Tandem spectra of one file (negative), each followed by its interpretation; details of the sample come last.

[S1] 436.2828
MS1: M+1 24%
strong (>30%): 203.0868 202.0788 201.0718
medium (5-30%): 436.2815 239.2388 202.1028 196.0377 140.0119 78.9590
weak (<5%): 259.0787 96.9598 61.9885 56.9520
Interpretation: Main product ions: 239.2388 C16H31O-, 196.0377 C5H11NO5P-, 140.0119 C2H7NO4P-, 78.9590 O3P-. Tentatively the lipid LPE O-16:1 (C21H44NO6P, [M-H]-). RT 46 s. Energy setting: 40.

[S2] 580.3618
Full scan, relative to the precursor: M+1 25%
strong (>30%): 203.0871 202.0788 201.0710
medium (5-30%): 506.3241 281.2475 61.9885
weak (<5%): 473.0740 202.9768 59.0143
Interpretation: Tentatively the lipid LPC 18:1 (C26H52NO7P, [M+CH3COO]-). RT 46 s. Energy setting: 40.

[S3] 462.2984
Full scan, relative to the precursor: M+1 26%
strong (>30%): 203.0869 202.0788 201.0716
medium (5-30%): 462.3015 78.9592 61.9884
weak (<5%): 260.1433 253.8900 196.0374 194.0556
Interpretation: Likely formula C23H46NO6P ([M-H]-, ion C23H45NO6P-). RT 47 s. Energy setting: 40.

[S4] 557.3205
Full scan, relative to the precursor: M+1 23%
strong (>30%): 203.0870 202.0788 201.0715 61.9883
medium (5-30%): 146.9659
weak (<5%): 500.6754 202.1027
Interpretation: Ranked ion formulas (unconfirmed): C27H49N4O4S2- 0.15. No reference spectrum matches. RT 47 s. Energy setting: 40.

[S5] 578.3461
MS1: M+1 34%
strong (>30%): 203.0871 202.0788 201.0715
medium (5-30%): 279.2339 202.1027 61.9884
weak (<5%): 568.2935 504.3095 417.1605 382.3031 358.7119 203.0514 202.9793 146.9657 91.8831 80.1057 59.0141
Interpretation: Peaks explained: 504.3095 C25H47NO7P-, 279.2339 C18H31O2-. Ion formula probably C28H53NO9P-. Likely class: Glycerophospholipids. RT 48 s. Energy setting: 40.

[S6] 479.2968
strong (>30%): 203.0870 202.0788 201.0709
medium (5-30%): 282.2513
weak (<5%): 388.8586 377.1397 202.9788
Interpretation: Likely the lipid LPE 18:1 (C23H46NO7P, [M-H]-). What was isolated is the M+1 isotope of that ion. The spectrum may be mixed. RT 48 s. Energy setting: 40.

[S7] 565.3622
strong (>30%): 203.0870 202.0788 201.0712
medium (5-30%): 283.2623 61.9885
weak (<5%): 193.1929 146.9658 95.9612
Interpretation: Ion formula probably C27H54N2O8P-. The spectrum may be mixed. RT 48 s. Energy setting: 40.

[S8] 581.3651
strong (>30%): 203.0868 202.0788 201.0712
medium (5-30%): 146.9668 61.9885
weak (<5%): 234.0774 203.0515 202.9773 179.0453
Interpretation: Tentatively the lipid LPC 18:1 (C26H52NO7P, [M+CH3COO]-). What was isolated is the M+1 isotope of that ion. The spectrum may be mixed. RT 48 s. Energy setting: 40.

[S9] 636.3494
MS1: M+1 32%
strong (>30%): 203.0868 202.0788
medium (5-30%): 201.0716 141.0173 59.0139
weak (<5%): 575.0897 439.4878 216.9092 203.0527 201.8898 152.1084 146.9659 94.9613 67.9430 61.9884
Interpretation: By mass alone: 59.0139 C2H3O2-. Ranked ion formulas (unconfirmed): C32H50N3O10- 0.41. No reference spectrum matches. RT 49 s. Energy setting: 40.

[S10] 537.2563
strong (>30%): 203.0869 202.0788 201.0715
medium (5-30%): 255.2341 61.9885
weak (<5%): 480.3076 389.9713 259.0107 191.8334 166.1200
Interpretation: Ranked ion formulas (unconfirmed): C25H37N4O9- 0.36. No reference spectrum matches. The spectrum may be mixed. RT 50 s. Energy setting: 40.

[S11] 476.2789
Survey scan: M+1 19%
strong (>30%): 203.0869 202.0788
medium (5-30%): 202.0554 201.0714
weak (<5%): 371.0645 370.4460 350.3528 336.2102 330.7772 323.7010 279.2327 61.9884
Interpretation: Ranked ion formulas (unconfirmed): C23H43NO7P- 0.55. Top candidate: [M-H]- of C23H44NO7P. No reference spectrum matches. RT 50 s. Energy setting: 40.

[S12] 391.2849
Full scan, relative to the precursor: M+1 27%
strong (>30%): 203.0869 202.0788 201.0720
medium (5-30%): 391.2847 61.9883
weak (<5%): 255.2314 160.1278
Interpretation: Composition C24H39O4-; not identified further. A better scan would help confirm this. RT 51 s. Energy setting: 40.

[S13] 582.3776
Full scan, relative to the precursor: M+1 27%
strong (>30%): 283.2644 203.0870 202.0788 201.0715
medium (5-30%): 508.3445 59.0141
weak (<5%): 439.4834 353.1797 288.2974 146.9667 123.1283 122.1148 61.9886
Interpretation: Peaks explained: 283.2644 C18H35O2-, 59.0141 C2H3O2-. Likely the lipid LPC 18:0 (C26H54NO7P, [M+CH3COO]-). RT 51 s. Energy setting: 40.

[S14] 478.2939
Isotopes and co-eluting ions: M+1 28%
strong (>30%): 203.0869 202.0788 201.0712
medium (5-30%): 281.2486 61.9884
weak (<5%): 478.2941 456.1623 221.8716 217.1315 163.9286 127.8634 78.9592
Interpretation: Ion formula probably C23H45NO7P-. Likely class: Glycerophospholipids. RT 52 s. Energy setting: 40.

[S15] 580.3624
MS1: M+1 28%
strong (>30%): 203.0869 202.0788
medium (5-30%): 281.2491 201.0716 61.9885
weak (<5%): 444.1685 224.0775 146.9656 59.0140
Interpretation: Tentatively the lipid LPC 18:1 (C26H52NO7P, [M+CH3COO]-). RT 52 s. Energy setting: 40.

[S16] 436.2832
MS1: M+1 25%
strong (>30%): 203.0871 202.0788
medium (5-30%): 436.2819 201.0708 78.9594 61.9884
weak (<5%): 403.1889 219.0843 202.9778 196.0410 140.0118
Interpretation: Composition C21H43NO6P-; not identified further. RT 52 s. Energy setting: 40.

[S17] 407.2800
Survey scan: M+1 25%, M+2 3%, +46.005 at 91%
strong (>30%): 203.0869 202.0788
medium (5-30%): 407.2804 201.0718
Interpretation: Composition C24H39O5-; not identified further. RT 54 s. Energy setting: 40.

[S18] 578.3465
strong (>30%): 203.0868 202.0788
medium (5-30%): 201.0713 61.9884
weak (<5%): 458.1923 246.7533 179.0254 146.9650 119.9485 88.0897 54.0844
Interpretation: Ion formula probably C28H53NO9P-. Likely class: Glycerophospholipids. The spectrum may be mixed. RT 54 s. Energy setting: 40.

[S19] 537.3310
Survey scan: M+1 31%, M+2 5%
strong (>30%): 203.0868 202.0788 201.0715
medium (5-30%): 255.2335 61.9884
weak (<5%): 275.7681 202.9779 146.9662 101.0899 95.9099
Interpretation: Ranked ion formulas (unconfirmed): C25H50N2O8P- 0.22. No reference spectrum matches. RT 56 s. Energy setting: 40.

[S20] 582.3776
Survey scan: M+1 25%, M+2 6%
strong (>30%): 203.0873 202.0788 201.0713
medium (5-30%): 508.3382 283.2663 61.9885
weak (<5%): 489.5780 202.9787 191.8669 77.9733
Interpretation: Likely formula C26H54NO7P ([M+CH3COO]-, ion C28H57NO9P-). RT 56 s. Energy setting: 40.

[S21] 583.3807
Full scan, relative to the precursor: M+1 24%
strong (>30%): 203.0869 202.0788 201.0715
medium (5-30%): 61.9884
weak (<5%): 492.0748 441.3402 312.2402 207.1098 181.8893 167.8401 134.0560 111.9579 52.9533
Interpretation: Tentatively the lipid LPC 18:0 (C26H54NO7P, [M+CH3COO]-). What was isolated is the M+1 isotope of that ion. RT 57 s. Energy setting: 40.

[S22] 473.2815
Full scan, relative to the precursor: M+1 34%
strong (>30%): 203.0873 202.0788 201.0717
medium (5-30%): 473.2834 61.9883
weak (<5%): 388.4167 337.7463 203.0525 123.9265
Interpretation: Ranked ion formulas (unconfirmed): C30H37N2O3- 0.37. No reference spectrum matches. RT 57 s. Energy setting: 40.

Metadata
Acquired on: Thermo Orbitrap Exploris 120
Method: QC scan range m/z 390-1050
Run type: pooled QC
This injection: chromatography: HILIC; Atlantis Premier BEH Z-HILIC Column (2.1 × 100 mm, 1.7 μm); material: Colon
Title: Untargeted metabolomics of the colon tissues from TIGARf/f mice and TIGARf/fVil1-Cre mice
